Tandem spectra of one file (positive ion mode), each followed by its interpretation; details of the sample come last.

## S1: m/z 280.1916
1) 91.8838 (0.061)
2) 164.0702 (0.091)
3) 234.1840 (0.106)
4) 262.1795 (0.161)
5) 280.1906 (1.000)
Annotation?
Likely formula C16H25NO3 ([M+H]+, ion C16H26NO3+). (p = 0.86). Retention 46.4 min.
Possible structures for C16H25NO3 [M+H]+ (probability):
CCCCCCCNC(Cc1ccc(O)cc1)C(=O)O (0.12)
not listed (0.88)
Annotated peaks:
m/z 164.0702 C9H10NO2+ (loss of C7H16O)
m/z 262.1795 C16H24NO2+ (loss of H2O)
m/z 280.1906 precursor

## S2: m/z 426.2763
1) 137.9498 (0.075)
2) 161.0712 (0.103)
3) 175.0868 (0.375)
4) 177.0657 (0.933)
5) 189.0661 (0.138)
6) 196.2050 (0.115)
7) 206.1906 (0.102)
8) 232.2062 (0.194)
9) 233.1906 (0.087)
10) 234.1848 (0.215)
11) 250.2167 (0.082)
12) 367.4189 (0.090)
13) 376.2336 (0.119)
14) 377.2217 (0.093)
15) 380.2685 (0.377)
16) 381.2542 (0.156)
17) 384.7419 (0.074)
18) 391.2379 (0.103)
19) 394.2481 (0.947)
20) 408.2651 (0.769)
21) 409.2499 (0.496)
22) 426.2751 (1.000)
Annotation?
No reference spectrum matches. No confident formula. Losses from the precursor: NH3 to 409.2499, H2O to 408.2651, H2O + NH3 to 391.2379, CH3NO to 381.2542. Retention 46.4 min.

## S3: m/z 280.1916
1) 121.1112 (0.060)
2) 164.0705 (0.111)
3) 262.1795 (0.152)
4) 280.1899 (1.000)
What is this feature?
Likely formula C16H25NO3 ([M+H]+, ion C16H26NO3+). (p = 0.84). Retention 46.3 min.
Possible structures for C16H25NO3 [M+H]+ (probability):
CCCCC(O)(CC)CN(C)c1ccc(C(=O)O)cc1 (in silico) (0.10)
CC1CC2C(O)C(=O)C3CCCN4CCC(O)C2C34C1 (0.04)
CC1CC(O)C2(CCCN3CCCC32)C2CC(=O)OC12 (0.04)
CC1CC2(O)C(O)C(=O)C3CCCN4CCCC2C34C1 (0.03)
not listed (0.79)
Annotated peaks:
m/z 164.0705 C9H10NO2+ (loss of C7H16O)
m/z 262.1795 C16H24NO2+ (loss of H2O)
m/z 280.1899 precursor

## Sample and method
Organism: Streptomyces coelicolor
Instrument: Diones UltiMate 3000
Preparation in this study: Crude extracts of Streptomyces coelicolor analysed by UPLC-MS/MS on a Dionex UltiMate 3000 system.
Dataset: Streptomyces data August 2019
